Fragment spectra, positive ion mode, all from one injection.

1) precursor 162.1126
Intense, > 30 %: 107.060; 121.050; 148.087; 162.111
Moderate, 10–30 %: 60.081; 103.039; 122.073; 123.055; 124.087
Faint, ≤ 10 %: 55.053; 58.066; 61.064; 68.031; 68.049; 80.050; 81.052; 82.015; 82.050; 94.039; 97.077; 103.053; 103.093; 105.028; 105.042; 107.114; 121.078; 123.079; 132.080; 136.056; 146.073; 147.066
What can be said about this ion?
Precursor loses C3H9N to 103.039. Low-mass fragments fit 103.039 C4H7O3+, 61.064 C3H9O+, 60.081 C3H10N+, 58.066 C3H8N+. Eluted at 0.5 min.

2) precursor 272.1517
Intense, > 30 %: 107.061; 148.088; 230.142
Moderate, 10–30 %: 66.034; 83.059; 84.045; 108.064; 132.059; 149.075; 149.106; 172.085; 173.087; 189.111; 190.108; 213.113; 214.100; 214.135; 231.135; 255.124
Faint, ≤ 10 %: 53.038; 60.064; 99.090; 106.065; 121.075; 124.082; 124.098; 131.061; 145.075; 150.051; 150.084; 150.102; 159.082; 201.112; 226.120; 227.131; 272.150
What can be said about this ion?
Precursor loses NH3 to 255.124. Low-mass fragments fit 150.102 C8H12N3+, 121.075 C7H9N2+, 107.061 C6H7N2+, 106.065 C7H8N+, 84.045 C4H6NO+, 66.034 C4H4N+. Eluted at 0.2 min.

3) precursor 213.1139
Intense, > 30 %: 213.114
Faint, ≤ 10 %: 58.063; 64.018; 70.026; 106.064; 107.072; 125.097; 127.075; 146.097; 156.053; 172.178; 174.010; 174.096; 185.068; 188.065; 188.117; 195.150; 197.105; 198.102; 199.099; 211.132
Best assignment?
Ion formula probably C12H13N4+. A better scan would help confirm this. Eluted at 0.3 min.

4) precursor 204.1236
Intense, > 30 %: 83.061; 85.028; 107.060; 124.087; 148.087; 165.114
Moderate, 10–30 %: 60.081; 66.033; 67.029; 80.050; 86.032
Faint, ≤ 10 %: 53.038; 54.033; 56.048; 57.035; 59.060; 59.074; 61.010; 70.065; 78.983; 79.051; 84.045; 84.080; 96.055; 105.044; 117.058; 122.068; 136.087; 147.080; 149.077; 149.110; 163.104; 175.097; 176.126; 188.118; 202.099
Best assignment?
Ion formula probably C9H18NO4+. Eluted at 0.5 min.

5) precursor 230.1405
Intense, > 30 %: 230.140 [C12H16N5+ (precursor)]
Moderate, 10–30 %: 189.113 [C10H13N4+ (loss of C2H3N)]; 213.114 [C12H13N4+ (loss of NH3)]
Faint, ≤ 10 %: 82.064 [C5H8N+]; 107.060 [C6H7N2+]; 108.061; 109.077 [C6H9N2+]; 124.087 [C6H10N3+]; 125.986; 129.981; 144.054; 147.090; 148.070; 148.086 [C8H10N3+ (loss of C4H6N2)]; 149.071; 150.098; 164.117; 174.101; 175.093; 188.083; 190.099; 190.122; 191.096; 191.120; 214.113; 215.128
Identity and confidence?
Ion formula probably C12H16N5+. Confidence 0.78. Eluted at 0.4 min.

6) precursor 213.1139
Intense, > 30 %: 213.114 [C12H13N4+ (precursor)]
Moderate, 10–30 %: 93.056 [C6H7N+•]; 106.065 [C7H8N+]; 118.052 [C7H6N2+•]; 134.071 [C7H8N3+ (loss of C5H5N)]; 173.095 [C10H11N3+•]; 198.089
Faint, ≤ 10 %: 65.038 [C5H5+]; 66.033 [C4H4N+]; 74.071; 83.061 [C4H7N2+]; 97.076 [C5H9N2+]; 131.060 [C8H7N2+ (loss of C4H6N2)]; 132.068 [C8H8N2+•]; 133.064; 142.052 [C9H6N2+•]; 144.070; 146.068; 146.082; 151.028; 156.054; 156.068 [C10H8N2+•]; 158.084 [C10H10N2+•]; 159.066 [C8H7N4+ (loss of C4H6)]; 167.060 [C11H7N2+ (loss of CH6N2)]; 171.090; 172.076; 172.089; 174.100; 175.098; 184.094; 197.081; 197.106; 199.097 [C11H11N4+ (loss of CH2)]; 199.133; 211.095
Best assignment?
Ion formula probably C12H13N4+. A better scan would help confirm this. Confidence 0.70. Eluted at 0.3 min.

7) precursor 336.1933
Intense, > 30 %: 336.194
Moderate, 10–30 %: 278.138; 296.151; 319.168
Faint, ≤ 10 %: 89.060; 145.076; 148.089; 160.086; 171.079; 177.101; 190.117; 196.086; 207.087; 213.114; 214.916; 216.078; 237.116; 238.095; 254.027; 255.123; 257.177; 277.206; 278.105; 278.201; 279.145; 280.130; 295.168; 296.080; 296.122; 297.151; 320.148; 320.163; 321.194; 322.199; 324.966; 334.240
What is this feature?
Low-mass fragments fit 160.086 C9H10N3+, 145.076 C9H9N2+, 89.060 C4H9O2+. Commonly read as 89.060 (polyethylene glycol unit), though other structures fit. Eluted at 0.3 min.

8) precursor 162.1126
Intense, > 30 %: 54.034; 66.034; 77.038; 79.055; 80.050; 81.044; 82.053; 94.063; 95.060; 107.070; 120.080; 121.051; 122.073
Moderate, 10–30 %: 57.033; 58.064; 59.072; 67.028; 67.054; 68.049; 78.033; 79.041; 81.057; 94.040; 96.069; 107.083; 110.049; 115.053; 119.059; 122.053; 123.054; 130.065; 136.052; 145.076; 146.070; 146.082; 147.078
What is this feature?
Ion formula probably C7H16NO3+. Eluted at 0.5 min.

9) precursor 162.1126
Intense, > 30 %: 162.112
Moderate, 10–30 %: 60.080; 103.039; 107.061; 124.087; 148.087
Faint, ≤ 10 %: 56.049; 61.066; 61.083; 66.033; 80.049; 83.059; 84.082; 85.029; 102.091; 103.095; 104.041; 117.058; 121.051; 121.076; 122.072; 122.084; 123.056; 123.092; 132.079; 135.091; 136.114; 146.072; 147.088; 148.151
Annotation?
The ion is C7H16NO3+. A better scan would help confirm this. Eluted at 0.5 min.

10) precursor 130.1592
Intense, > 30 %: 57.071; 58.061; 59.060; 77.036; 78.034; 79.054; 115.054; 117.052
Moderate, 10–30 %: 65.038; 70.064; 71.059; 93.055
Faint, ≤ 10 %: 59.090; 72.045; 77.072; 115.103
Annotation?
Ion formula probably C8H20N+. Some main peaks are unassigned, so the spectrum may be mixed. Eluted at 0.5 min.

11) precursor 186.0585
Intense, > 30 %: 186.058 [C8H12NO2S+ (precursor)]
Moderate, 10–30 %: 106.065 [C7H8N+ (loss of CH4O2S)]
Faint, ≤ 10 %: 64.927; 65.038 [C5H5+]; 77.039 [C6H5+]; 93.057 [C6H7N+•]; 103.955; 107.068; 129.044; 131.056; 144.118; 144.963; 144.980; 145.075; 145.960; 145.976; 146.086; 147.092; 148.087; 150.034; 159.066; 168.046; 169.052; 170.044; 170.063
What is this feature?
C8H12NO2S+; most likely C8H11NO2S as [M+H]+. No structure assigned. A better scan would help confirm this. Confidence 0.93. Eluted at 0.4 min.

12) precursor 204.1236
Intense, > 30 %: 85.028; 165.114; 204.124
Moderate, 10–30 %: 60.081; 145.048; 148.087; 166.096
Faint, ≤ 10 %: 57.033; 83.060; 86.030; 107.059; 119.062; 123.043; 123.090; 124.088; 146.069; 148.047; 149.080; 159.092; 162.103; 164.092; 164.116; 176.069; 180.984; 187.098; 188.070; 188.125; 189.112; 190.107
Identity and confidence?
The ion is C9H18NO4+. Eluted at 0.5 min.

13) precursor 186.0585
Intense, > 30 %: 93.057 [C6H7N+•]; 106.065 [C7H8N+ (loss of CH4O2S)]
Moderate, 10–30 %: 94.061; 107.068; 150.036
Faint, ≤ 10 %: 62.929; 64.926; 66.033; 67.042; 77.038; 78.034; 78.986; 79.052; 80.050; 92.051; 93.109; 104.049 [C7H6N+ (loss of CH6O2S)]; 105.045; 119.060; 130.065; 131.061; 132.068; 133.075; 147.079; 147.091; 148.087; 151.036; 157.061; 168.049; 172.085
What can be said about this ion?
Ion formula probably C8H12NO2S+. The call may need more than this one scan. Confidence 0.76. Eluted at 0.4 min.

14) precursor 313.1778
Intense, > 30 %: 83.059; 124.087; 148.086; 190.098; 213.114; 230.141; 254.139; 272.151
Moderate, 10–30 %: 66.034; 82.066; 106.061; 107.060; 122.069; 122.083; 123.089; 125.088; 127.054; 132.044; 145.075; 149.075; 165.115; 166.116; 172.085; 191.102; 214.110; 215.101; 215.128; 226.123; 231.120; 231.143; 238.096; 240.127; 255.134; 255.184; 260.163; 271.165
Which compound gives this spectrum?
Low-mass fragments fit 127.054 C10H7+, 124.087 C6H10N3+, 107.060 C6H7N2+, 82.066 C5H8N+, 66.034 C4H4N+. Eluted at 0.3 min.

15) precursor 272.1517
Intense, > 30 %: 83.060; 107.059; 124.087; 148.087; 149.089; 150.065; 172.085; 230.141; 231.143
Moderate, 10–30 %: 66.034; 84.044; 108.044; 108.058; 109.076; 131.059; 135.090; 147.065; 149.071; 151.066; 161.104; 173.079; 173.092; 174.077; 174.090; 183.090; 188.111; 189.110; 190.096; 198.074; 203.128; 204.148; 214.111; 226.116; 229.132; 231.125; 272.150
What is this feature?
Precursor loses C2H2O to 230.141. Low-mass fragments fit 174.077 C8H8N5+, 148.087 C8H10N3+, 124.087 C6H10N3+, 109.076 C6H9N2+, 84.044 C4H6NO+, 83.060 C4H7N2+, 66.034 C4H4N+. Commonly read as 84.044 (glutamate or glutamine fragment), though other structures fit. Eluted at 0.3 min.

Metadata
Sample origin: Mus musculus
Study design: Metabolite profiles of mouse gastric antrum and corpus tissue are compared with their isolated glands. The design supports comparing antrum with corpus, and each tissue with its isolated glands.
Material: gastric antrum isolated glands
Method: lipidomics CSH positive MS/MS
Data set: Metabolomics Workbench ST000354 - GNPS - Metabolite comparison of mouse gastric tissue and glands
